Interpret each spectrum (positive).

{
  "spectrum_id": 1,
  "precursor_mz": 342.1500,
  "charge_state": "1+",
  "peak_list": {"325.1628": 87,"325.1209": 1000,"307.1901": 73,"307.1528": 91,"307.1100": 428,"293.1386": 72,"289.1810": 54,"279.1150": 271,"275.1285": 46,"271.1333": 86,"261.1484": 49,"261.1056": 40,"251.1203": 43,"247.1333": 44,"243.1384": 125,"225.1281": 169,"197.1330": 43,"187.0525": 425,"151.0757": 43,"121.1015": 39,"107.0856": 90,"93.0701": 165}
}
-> Low-mass fragments fit 107.0856 C8H11+, 93.0701 C7H9+. RT 456 s.

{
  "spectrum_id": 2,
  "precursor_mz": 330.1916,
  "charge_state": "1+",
  "peak_list": {"295.1548": [129, "C16H23O5+"],"289.1435": 1000,"271.1336": 168,"256.1187": [305, "C12H18NO5+"],"243.1384": 738,"238.1074": 174,"225.1282": 380,"215.1438": [218, "C15H19O+"],"210.1130": [648, "C11H16NO3+"],"207.1176": 129,"197.1333": [141, "C15H17+"],"156.0294": [327, "C6H6NO4+"],"151.0758": [362, "C9H11O2+"],"147.0446": [158, "C9H7O2+"],"128.0344": [716, "C5H6NO3+"],"119.0495": [131, "C8H7O+"],"107.0856": [187, "C8H11+"],"105.0701": [165, "C8H9+"],"95.0858": [162, "C7H11+"],"93.0701": [391, "C7H9+"],"83.0858": [205, "C6H11+"],"81.0702": [134, "C6H9+"]}
}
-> Tentative composition C16H28NO6+. Estimated probability 0.61. RT 461 s.

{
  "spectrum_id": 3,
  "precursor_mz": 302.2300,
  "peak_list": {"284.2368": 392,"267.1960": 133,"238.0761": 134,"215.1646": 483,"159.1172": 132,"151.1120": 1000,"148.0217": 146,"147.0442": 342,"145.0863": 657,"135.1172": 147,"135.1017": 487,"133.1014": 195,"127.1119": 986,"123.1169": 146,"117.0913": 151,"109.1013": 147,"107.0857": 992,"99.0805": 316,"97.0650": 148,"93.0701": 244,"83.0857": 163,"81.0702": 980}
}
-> Low-mass fragments fit 135.1017 C6H15O3+, 99.0805 C6H11O+, 97.0650 C6H9O+, 93.0701 C7H9+, 83.0857 C6H11+, 81.0702 C6H9+. RT 467 s.

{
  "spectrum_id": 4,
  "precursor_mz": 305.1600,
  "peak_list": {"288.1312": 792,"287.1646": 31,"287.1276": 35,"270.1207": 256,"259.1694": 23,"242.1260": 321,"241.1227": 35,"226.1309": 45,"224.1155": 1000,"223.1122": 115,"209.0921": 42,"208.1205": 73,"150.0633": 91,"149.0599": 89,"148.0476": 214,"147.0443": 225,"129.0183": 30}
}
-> Tentative composition C14H25O7+. The call may need more than this one scan. Much of the strong signal is not assigned to this ion. RT 485 s.

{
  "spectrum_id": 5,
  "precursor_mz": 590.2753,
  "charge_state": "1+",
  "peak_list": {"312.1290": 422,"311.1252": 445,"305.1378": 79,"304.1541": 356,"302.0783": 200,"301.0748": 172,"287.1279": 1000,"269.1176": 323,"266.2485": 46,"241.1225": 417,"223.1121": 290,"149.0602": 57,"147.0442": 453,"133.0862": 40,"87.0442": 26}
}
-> Candidate ion formulas, none certain: C26H44N3O10S+, score 0.38. RT 503 s.

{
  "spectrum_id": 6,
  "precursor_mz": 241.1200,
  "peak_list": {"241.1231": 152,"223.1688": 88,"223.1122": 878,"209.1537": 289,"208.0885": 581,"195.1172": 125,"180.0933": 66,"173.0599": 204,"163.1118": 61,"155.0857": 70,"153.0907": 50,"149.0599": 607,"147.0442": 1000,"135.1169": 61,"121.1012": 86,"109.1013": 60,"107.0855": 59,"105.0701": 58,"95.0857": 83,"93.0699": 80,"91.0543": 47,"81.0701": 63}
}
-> Tentative composition C14H18NaO2+. This ion alone may not settle the call. RT 524 s.

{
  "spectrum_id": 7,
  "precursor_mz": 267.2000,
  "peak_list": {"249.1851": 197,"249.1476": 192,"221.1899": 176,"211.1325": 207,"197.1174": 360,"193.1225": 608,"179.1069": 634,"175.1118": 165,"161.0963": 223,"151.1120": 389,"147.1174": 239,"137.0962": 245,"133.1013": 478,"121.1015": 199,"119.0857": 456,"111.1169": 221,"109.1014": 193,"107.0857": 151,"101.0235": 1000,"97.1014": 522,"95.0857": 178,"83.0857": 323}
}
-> Unassigned. RT 529 s.

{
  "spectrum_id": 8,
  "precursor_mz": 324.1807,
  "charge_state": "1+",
  "peak_list": {"324.1818": [1000, "C17H26NO5+ precursor"],"307.1884": 737,"307.1530": 311,"306.2195": 418,"289.1790": 598,"289.1420": 202,"271.1694": 312,"261.1848": 300,"261.1487": [181, "C16H21O3+"],"242.1025": [435, "C11H16NO5+"],"213.0764": [544, "C10H13O5+"],"186.0400": [636, "C7H8NO5+"],"169.0860": [242, "C9H13O3+"],"157.0133": [744, "C6H5O5+"],"151.0753": [421, "C9H11O2+"],"140.0345": [392, "C6H6NO3+"],"119.0857": [232, "C9H11+"],"112.1124": [840, "C7H14N+"],"109.1014": [280, "C8H13+"],"93.0699": [178, "C7H9+"],"83.0857": [239, "C6H11+"],"81.0700": [177, "C6H9+"]}
}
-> Tentative composition C17H26NO5+. Estimated probability 0.87. RT 532 s.

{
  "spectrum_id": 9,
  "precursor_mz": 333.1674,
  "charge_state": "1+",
  "peak_list": {"333.1676": [1000, "C17H26NaO5+ precursor"],"315.2419": 47,"315.1959": 127,"315.1588": 45,"297.1848": 55,"287.2014": 90,"269.1904": 60,"263.2119": 81,"171.1170": [46, "C13H15+"],"159.1174": [39, "C12H15+"],"157.1018": [40, "C12H13+"],"147.0804": [93, "C10H11O+"],"133.1012": [51, "C10H13+"],"121.1014": [39, "C9H13+"],"119.0857": [72, "C9H11+"],"113.0599": [50, "C6H9O2+"],"109.1015": [52, "C8H13+"],"107.0856": [48, "C8H11+"],"105.0702": [41, "C8H9+"],"95.0857": [40, "C7H11+"],"93.0700": [41, "C7H9+"],"81.0701": [47, "C6H9+"]}
}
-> Likely formula C17H26O5 ([M+Na]+, ion C17H26NaO5+). This ion alone may not settle the call. Estimated probability 0.76. RT 555 s.

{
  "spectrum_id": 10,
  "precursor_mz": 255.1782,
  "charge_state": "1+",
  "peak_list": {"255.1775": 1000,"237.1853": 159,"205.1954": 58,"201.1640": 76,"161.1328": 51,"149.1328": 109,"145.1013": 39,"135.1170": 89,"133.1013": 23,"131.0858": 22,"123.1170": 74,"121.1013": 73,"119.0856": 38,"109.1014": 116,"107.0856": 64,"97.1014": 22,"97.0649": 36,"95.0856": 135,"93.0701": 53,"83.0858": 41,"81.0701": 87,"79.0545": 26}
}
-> Low-mass fragments fit 149.1328 C11H17+, 135.1170 C10H15+, 123.1170 C9H15+, 121.1013 C9H13+, 109.1014 C8H13+, 107.0856 C8H11+, 97.1014 C7H13+, 97.0649 C6H9O+, 95.0856 C7H11+, 93.0701 C7H9+, 83.0858 C6H11+, 81.0701 C6H9+, 79.0545 C6H7+. RT 580 s.

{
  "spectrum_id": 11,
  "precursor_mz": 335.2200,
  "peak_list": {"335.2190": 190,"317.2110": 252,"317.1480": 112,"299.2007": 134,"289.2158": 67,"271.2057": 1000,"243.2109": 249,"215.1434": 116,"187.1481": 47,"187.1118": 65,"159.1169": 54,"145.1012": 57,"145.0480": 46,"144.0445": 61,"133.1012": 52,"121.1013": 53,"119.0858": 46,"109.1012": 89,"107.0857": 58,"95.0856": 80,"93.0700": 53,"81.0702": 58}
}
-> Ion formula C18H32NaO4+; adduct and structure open. This ion alone may not settle the call. RT 596 s.

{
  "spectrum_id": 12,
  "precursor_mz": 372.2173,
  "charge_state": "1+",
  "peak_list": {"355.1908": [594, "C22H27O4+"],"354.3158": 1000,"337.1801": [633, "C22H25O3+"],"319.1696": [98, "C22H23O2+"],"309.1847": [988, "C21H25O2+"],"291.1773": 190,"283.2824": 292,"271.1329": [368, "C17H19O3+"],"263.1794": [202, "C20H23+"],"249.1277": 94,"243.1381": [167, "C16H19O2+"],"227.1447": 103,"225.1279": [209, "C16H17O+"],"215.1070": [126, "C14H15O2+"],"153.0912": [229, "C9H13O2+"],"151.0755": [216, "C9H11O2+"],"133.1011": [83, "C10H13+"],"131.0857": [94, "C10H11+"],"107.0856": [101, "C8H11+"],"105.0699": [133, "C8H9+"],"95.0857": [102, "C7H11+"],"93.0700": [184, "C7H9+"]}
}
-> Likely formula C22H26O4 ([M+NH4]+, ion C22H30NO4+). Estimated probability 0.97. RT 603 s.

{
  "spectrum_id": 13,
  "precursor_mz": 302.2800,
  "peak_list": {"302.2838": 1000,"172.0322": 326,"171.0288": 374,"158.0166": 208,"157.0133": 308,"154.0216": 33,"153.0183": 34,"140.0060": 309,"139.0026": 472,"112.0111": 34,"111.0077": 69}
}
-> No confident match or formula. RT 605 s.

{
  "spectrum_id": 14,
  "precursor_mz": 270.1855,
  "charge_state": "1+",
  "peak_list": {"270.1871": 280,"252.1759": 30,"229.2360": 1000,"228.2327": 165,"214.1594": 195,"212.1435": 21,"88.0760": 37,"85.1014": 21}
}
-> Ion formula C18H24NO+; adduct and structure open. A better scan would help confirm this. RT 641 s.

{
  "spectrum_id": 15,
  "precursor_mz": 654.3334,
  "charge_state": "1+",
  "peak_list": {"637.3052": [671, "C33H51O8P2+"],"626.4503": 111,"581.2429": [1000, "C29H43O8P2+"],"525.1787": 357,"398.1815": 55,"393.0873": [204, "C15H23O8P2+"],"337.0240": [261, "C11H15O8P2+"],"281.1953": 86,"187.1135": 73,"151.1123": [78, "C10H15O+"],"147.1177": [83, "C11H15+"],"133.1016": [63, "C10H13+"],"131.0856": [82, "C10H11+"],"119.0858": [117, "C9H11+"],"107.0854": [72, "C8H11+"],"105.0705": [90, "C8H9+"],"101.0599": [56, "C5H9O2+"],"100.1124": 367,"95.0858": [94, "C7H11+"],"91.0546": [57, "C7H7+"],"89.0597": 73,"83.0495": [70, "C5H7O+"]}
}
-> Tentative composition C33H54NO8P2+. Estimated probability 0.77. RT 662 s.

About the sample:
Source given for the study: environmental samples
MS platform: Q Exactive
Setting: coral reef, Moorea
Material: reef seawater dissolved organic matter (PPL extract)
Extract: solid-phase extraction (PPL)
Study: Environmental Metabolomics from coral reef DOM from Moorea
